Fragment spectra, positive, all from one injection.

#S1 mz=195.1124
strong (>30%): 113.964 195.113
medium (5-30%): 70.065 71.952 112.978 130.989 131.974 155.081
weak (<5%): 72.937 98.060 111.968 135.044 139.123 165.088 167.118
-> Fragment formulas: 155.081 C7H11N2O2+, 135.044 C8H7O2+, 70.065 C4H8N+. Likely formula C10H14N2O2 ([M+H]+, ion C10H15N2O2+). RT 238 s.

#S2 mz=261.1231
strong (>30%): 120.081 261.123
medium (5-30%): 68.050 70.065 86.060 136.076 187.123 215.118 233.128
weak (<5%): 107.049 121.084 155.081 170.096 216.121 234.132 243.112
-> Mass differences fit H2O to 243.112, CO to 233.128, CH2O2 to 215.118, C2H2O3 to 187.123. Main product ions: 215.118 C13H15N2O+, 120.081 C8H10N+, 86.060 C4H8NO+. [M+H]+ of C14H16N2O3; a weak lead is cyclo(tyrosyl-prolyl), O=C1NC(Cc2ccc(O)cc2)C(=O)N2CCCC12 or something close to it. RT 239 s.
Possible structures for C14H16N2O3 [M+H]+ (probability): 18% cyclo(-L-Phe-D-6-Hyp), O=C1C(Cc2ccccc2)N=C(O)C2(O)CCCN12 | 13% cyclo(Phe-4-Hyp), O=C1C(Cc2ccccc2)N=C(O)C2CC(O)CN12 | 13% cyclo(tyrosyl-prolyl), O=C1NC(Cc2ccc(O)cc2)C(=O)N2CCCC12 | 5% O=C1NC(Cc2ccccc2)C(=O)N2CCC(O)C12 | 4% 3S-hydroxylcyclo(S-Pro-S-Phe), O=C1NC(Cc2ccccc2)C(=O)N2C(O)CCC12 | 47% other

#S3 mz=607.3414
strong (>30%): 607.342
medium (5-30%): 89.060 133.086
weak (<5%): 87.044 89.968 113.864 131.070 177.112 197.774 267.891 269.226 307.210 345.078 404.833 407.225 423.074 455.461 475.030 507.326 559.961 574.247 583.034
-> Tentatively dehydroxynocardamine, O=C1CCC(O)=NCCCCCN=C(O)CCC(O)=NCCCCCN(O)C(=O)CCC(O)=NCCCCCN1O (C27H48N6O8, [M+Na]+). Likely class: Macrolactams. Another ion of the same compound would help confirm this. RT 242 s.

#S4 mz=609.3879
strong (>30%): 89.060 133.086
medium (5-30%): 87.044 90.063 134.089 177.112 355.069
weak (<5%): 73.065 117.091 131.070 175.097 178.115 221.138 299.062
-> Likely HO-PEG13-OH, OCCOCCOCCOCCOCCOCCOCCOCCOCCOCCOCCOCCOCCO (C26H54O14, [M+NH4]+). What was isolated is the M+1 isotope of that ion. RT 247 s.

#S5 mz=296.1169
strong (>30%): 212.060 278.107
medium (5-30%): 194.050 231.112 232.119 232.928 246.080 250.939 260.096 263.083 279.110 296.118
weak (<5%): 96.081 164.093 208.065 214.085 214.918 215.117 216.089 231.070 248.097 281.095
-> Mass differences fit H2O to 278.107, 2 H2O to 260.096. Assigned ions: 278.107 C12H16N5OS+, 260.096 C12H14N5S+, 246.080 C11H12N5S+, 232.119 C11H14N5O+, 212.060 C7H10N5OS+, 194.050 C7H8N5S+. Best ion formula, uncertain: C12H18N5O2S+. RT 250 s.

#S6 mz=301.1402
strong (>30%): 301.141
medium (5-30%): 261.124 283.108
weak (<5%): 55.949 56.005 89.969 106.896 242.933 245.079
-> Mass differences fit C4H8 to 245.079. Best ion formula, uncertain: C16H22NaO4+. RT 250 s.

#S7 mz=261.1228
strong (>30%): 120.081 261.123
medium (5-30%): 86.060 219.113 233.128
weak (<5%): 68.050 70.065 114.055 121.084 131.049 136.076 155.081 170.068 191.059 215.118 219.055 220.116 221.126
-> Mass differences fit CO to 233.128, C2H2O to 219.113. Fragments: 233.128 C13H17N2O2+, 219.113 C12H15N2O2+, 136.076 C8H10NO+, 120.081 C8H10N+, 86.060 C4H8NO+, 70.065 C4H8N+. Likely cyclo(Phe-4-Hyp), O=C1C(Cc2ccccc2)N=C(O)C2CC(O)CN12 (C14H16N2O3, [M+H]+). RT 271 s.
Possible structures for C14H16N2O3 [M+H]+ (probability): 71% cyclo(Phe-4-Hyp), O=C1C(Cc2ccccc2)N=C(O)C2CC(O)CN12 | 10% cyclo(-L-Phe-D-6-Hyp), O=C1C(Cc2ccccc2)N=C(O)C2(O)CCCN12 | 19% other

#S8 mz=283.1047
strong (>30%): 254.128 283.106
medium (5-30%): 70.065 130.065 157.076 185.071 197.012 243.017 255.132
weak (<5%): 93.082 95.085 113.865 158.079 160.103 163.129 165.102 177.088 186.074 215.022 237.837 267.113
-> Composition C14H16N2NaO3+; not identified further. Another ion of the same compound would help confirm this. RT 278 s.

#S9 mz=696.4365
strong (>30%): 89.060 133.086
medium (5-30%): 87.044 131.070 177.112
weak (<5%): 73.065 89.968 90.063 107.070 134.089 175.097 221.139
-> Assigned ions: 177.112 C8H17O4+, 133.086 C6H13O3+, 89.060 C4H9O2+, 87.044 C4H7O2+. Likely HO-PEG15-OH, OCCOCCOCCOCCOCCOCCOCCOCCOCCOCCOCCOCCOCCOCCOCCO (C30H62O16, [M+NH4]+). RT 284 s.
Possible structures for C30H62O16 [M+NH4]+ (probability): 89% HO-PEG15-OH, OCCOCCOCCOCCOCCOCCOCCOCCOCCOCCOCCOCCOCCOCCOCCO | 11% other

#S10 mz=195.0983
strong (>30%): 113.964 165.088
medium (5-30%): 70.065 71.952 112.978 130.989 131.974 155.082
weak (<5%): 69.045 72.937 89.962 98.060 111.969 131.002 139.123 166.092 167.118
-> Mass differences fit CH2O to 165.088. No confident formula. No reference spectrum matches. RT 300 s.

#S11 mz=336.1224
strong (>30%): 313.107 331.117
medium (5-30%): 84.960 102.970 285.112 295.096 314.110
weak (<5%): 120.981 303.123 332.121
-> Probably not a sample metabolite as such: calcium adduct ion, CaC14H22N3O4+. RT 301 s.

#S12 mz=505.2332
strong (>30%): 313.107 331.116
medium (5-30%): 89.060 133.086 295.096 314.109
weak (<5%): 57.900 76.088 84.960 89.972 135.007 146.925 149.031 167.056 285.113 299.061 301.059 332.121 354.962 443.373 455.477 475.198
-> By mass alone: 133.086 C6H13O3+, 89.060 C4H9O2+. No confident formula. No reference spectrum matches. RT 302 s.

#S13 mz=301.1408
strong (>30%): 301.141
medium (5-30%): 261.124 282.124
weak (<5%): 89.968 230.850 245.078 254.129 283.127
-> Mass differences fit C4H8 to 245.078. Likely formula C16H22O4 ([M+Na]+, ion C16H22NaO4+). RT 304 s.

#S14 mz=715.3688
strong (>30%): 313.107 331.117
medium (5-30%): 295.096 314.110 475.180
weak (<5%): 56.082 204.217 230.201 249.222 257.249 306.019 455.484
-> Candidate ion formulas, none certain: C34H60NaO12S+ (82% of fragment height). If right, neutral C34H60O12S, [M+Na]+. If C34H60NaO12S+: fragments: 331.117 C18H19O6+, 313.107 C18H17O5+. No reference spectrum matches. RT 308 s.

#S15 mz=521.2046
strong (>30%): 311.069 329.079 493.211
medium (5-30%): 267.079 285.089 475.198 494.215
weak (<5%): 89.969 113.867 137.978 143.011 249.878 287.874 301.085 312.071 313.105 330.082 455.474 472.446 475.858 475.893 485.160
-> Mass differences fit CO to 493.211. Candidate ion formulas, none certain: C26H34ClN2O7+ (71% of fragment height). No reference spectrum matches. RT 309 s.

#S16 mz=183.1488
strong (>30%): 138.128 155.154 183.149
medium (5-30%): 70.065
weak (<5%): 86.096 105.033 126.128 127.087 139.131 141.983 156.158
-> Mass differences fit CO to 155.154, CH3NO to 138.128. Fragments: 155.154 C9H19N2+, 138.128 C9H16N+, 70.065 C4H8N+. Likely formula C10H18N2O ([M+H]+, ion C10H19N2O+). RT 311 s.

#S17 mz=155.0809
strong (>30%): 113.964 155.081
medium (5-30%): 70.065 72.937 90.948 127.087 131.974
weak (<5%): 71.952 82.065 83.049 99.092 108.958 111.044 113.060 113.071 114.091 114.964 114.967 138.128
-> Mass differences fit CO to 127.087. Peaks explained: 127.087 C6H11N2O+, 82.065 C5H8N+, 70.065 C4H8N+. Composition C7H11N2O2+; not identified further. RT 318 s.

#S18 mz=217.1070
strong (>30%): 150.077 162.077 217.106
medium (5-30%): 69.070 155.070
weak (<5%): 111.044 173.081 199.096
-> Best ion formula, uncertain: C10H17O5+. The call may need more than this one scan. Some main peaks are unassigned, so the spectrum may be mixed. RT 322 s.

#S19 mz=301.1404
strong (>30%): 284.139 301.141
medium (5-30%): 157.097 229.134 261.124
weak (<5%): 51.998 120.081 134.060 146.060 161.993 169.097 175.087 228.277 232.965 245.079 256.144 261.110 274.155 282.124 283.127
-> By mass alone: 169.097 C8H13N2O2+, 157.097 C7H13N2O2+. No confident formula. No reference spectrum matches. RT 330 s.

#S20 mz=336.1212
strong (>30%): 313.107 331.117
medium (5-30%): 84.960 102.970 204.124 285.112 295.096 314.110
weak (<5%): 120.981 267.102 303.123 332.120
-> Probably not a sample metabolite as such: calcium adduct ion, CaC14H22N3O4+. RT 339 s.

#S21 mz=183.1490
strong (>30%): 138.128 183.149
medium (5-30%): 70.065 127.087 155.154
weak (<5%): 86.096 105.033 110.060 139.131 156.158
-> Mass differences fit CO to 155.154, CH3NO to 138.128, C4H8 to 127.087. Assigned ions: 155.154 C9H19N2+, 138.128 C9H16N+, 127.087 C6H11N2O+, 70.065 C4H8N+. Best ion formula, uncertain: C10H19N2O+. RT 343 s.

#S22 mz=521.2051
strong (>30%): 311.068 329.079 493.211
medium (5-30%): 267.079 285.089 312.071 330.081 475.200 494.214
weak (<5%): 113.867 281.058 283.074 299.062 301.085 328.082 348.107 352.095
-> Mass differences fit CO to 493.211, CH2O2 to 475.200. No confident formula. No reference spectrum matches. RT 344 s.

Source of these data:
Source: Micromonospora chokoriensis
Mass spectrometer: Q Exactive
Medium: A1 agar
Method: Q Exactive
Extract: Bligh and Dyer extraction, lower layer, methanol reconstituted
Dataset: Micromonospora DesFerrioxamines
MassIVE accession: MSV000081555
